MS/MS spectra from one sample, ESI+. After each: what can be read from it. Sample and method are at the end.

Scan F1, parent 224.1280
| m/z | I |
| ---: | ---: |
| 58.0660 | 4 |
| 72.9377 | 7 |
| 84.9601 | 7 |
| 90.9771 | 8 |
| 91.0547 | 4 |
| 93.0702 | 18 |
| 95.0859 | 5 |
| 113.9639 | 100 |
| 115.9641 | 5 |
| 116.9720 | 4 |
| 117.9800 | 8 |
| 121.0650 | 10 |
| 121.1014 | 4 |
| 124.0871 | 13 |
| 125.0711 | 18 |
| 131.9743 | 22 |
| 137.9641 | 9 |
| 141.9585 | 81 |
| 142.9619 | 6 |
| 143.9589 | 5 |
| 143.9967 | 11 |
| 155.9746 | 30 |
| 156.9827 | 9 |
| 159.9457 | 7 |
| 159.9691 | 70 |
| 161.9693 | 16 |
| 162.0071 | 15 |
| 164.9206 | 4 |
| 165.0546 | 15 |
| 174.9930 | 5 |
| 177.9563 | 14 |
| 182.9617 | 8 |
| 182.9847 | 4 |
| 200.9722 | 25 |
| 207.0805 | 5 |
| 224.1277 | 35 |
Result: Tentative composition C12H18NO3+. This scan alone may not settle the call. Much of the strong signal is not assigned to this ion. Eluted at 251 s.

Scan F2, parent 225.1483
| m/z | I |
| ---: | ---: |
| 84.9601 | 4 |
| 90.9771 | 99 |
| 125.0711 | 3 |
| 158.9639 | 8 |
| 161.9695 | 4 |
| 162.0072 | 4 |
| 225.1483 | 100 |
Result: The ion is C13H21O3+. This scan alone may not settle the call. Eluted at 252 s.

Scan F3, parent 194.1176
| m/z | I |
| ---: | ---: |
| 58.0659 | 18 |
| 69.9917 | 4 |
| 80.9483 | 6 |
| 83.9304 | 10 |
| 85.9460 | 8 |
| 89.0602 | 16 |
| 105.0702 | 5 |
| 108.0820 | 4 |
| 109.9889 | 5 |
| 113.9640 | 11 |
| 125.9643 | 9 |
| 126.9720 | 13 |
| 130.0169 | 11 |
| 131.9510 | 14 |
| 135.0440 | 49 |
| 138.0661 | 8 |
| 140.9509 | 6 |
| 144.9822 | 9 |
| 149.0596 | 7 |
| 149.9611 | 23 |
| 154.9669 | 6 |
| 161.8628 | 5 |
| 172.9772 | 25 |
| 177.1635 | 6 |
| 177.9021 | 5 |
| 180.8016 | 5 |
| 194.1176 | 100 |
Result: The ion is C11H16NO2+. This scan alone may not settle the call. Eluted at 253 s.

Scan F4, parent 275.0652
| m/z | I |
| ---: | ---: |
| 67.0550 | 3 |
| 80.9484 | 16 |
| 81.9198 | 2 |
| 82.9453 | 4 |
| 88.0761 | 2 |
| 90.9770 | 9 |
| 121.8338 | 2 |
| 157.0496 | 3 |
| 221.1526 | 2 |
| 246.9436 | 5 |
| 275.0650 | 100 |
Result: Small ions: 157.0496 C7H9O4+, 88.0761 C4H10NO+. No confident formula. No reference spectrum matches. Eluted at 254 s.

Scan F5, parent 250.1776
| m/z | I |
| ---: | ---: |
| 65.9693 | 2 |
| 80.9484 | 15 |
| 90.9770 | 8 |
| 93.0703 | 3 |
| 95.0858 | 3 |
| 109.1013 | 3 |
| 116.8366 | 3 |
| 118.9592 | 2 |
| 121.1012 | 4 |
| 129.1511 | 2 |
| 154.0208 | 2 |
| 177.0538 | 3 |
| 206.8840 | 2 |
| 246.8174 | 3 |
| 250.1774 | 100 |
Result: The ion is C13H25NNaO2+. Another ion of the same compound would help confirm this. Eluted at 256 s.

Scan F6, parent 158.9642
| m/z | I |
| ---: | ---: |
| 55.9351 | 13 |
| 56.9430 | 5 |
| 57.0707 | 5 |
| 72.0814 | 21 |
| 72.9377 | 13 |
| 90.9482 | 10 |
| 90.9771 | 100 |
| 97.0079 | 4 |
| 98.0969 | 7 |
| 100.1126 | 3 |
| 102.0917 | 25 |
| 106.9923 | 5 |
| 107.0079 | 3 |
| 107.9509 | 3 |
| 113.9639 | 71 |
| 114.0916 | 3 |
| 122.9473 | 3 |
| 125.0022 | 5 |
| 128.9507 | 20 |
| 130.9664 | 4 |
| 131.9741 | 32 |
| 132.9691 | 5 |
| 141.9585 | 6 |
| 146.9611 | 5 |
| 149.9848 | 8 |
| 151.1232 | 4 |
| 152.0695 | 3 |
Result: Reads as inorganic or metal-containing ion. Confidence 0.80. Eluted at 257 s.

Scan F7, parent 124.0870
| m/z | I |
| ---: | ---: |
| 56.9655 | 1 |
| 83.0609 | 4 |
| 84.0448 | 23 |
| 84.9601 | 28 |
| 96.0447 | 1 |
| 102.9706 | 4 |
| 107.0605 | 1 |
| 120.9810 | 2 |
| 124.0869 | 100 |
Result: Tentative composition C6H10N3+. This spectrum alone may not be enough to confirm it. Eluted at 260 s.

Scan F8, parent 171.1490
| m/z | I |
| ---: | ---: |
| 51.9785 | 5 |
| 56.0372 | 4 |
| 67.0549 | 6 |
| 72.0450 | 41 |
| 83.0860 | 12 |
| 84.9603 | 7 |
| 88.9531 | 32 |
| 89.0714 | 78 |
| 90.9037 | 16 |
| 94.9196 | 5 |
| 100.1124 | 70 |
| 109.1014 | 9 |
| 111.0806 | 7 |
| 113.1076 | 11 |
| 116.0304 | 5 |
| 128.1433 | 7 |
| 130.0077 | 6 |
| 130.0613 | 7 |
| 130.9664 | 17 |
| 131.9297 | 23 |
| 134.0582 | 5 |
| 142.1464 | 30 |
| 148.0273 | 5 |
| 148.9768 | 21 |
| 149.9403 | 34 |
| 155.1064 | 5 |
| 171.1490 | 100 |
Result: Likely formula C9H18N2O ([M+H]+, ion C9H19N2O+). Confidence 0.84. Eluted at 260 s.
Annotated peaks: 171.1490 = C9H19N2O+ (precursor); 128.1433 = C8H18N+ (HNCO lost); 113.1076 = C6H13N2+ (C3H6O lost); 111.0806 = C7H11O+ (C2H8N2 lost); 109.1014 = C8H13+ (CH6N2O lost); 100.1124 = C6H14N+ (C3H5NO lost); 89.0714 = C3H9N2O+ (C6H10 lost); 83.0860 = C6H11+ (C3H8N2O lost); 72.0450 = C3H6NO+ (C6H13N lost); 67.0549 = C5H7+
Chance of each structure for C9H18N2O [M+H]+: 2-amino-N-cyclohexylpropanamide, CC(N)C(=O)NC1CCCCC1 0.20; not listed 0.80

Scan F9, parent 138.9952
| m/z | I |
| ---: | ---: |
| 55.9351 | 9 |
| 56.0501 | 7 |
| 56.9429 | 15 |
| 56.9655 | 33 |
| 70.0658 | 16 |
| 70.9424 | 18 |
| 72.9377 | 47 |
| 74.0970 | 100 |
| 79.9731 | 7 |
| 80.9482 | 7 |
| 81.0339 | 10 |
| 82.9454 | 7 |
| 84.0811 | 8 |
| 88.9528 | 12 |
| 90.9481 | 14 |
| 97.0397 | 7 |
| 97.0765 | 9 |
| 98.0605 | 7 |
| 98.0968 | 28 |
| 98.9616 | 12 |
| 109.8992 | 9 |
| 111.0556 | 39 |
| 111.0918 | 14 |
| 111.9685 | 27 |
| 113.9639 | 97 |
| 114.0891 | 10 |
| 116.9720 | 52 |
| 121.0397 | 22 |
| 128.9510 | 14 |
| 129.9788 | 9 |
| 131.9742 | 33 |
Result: Reads as inorganic or metal-containing ion. Confidence 0.80. Eluted at 260 s.

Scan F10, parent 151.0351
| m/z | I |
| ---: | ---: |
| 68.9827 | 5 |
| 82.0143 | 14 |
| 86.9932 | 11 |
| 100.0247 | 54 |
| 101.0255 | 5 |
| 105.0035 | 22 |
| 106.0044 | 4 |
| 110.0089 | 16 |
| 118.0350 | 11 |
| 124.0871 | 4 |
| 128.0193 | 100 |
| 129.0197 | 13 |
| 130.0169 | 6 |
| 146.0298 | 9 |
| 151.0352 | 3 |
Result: Reads as magnesium adduct ion (MgC5H7N2O2+). Confidence 0.79. Eluted at 263 s.

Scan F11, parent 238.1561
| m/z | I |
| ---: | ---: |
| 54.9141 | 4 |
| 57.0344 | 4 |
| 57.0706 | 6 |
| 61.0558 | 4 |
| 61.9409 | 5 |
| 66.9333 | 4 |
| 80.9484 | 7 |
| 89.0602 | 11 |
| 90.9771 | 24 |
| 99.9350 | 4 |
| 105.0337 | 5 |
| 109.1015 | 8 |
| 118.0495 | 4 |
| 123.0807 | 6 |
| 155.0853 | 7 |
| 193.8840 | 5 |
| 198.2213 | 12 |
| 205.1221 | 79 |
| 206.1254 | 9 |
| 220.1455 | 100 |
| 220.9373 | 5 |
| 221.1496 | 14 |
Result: Mass differences fit H2O to 220.1455. Small ions: 123.0807 C8H11O+, 109.1015 C8H13+, 89.0602 C4H9O2+. No confident formula. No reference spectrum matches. Eluted at 263 s.

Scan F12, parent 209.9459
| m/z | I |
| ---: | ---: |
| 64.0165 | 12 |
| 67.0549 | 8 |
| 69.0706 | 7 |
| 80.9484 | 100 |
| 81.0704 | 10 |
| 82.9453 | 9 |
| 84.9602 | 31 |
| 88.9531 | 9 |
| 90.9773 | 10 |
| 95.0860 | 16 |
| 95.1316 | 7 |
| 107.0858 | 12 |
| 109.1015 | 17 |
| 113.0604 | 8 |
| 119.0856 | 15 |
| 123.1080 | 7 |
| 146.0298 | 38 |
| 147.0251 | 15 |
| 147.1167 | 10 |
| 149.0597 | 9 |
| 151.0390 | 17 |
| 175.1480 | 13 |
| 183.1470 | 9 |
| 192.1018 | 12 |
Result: No confident formula. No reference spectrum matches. Eluted at 265 s.

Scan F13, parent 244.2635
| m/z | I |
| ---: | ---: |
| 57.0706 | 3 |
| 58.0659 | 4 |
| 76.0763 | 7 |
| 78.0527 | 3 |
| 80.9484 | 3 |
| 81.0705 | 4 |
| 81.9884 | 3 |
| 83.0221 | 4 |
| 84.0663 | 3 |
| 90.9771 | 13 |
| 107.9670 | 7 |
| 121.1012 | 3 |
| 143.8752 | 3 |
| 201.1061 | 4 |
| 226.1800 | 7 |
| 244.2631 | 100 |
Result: Tentative composition C15H34NO+. Eluted at 266 s.

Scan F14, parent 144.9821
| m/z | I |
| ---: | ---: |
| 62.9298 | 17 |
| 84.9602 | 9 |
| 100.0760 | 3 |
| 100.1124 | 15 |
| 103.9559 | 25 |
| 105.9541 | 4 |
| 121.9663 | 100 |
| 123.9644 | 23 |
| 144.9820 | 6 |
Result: Reads as inorganic or metal-containing ion. Confidence 0.80. Eluted at 266 s.

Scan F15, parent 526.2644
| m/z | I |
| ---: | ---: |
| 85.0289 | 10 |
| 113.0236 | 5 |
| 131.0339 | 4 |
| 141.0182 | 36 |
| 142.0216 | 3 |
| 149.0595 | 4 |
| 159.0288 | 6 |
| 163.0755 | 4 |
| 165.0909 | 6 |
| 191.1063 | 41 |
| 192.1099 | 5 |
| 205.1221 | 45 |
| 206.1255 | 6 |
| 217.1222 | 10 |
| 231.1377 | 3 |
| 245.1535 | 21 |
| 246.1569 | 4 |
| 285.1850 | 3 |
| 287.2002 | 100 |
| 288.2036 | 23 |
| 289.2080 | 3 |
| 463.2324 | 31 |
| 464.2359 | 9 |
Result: Likely formula C26H36O10 ([M+NH4]+, ion C26H40NO10+). Class: Prenol lipids. Confidence 0.87. Eluted at 267 s.
Annotated peaks: 463.2324 = C25H35O8+ (CH5NO2 lost); 287.2002 = C19H27O2+; 245.1535 = C16H21O2+; 217.1222 = C14H17O2+; 205.1221 = C13H17O2+; 191.1063 = C12H15O2+; 165.0909 = C10H13O2+; 159.0288 = C6H7O5+; 141.0182 = C6H5O4+; 113.0236 = C5H5O3+; 85.0289 = C4H5O2+

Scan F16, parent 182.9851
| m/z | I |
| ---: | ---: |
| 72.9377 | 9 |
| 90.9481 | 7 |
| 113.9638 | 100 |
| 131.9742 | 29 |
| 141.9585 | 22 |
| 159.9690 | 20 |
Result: Reads as inorganic or metal-containing ion. Confidence 0.80. Eluted at 268 s.

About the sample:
Source: Homo sapiens
Acquired on: Q Exactive
Material: blood plasma
Title: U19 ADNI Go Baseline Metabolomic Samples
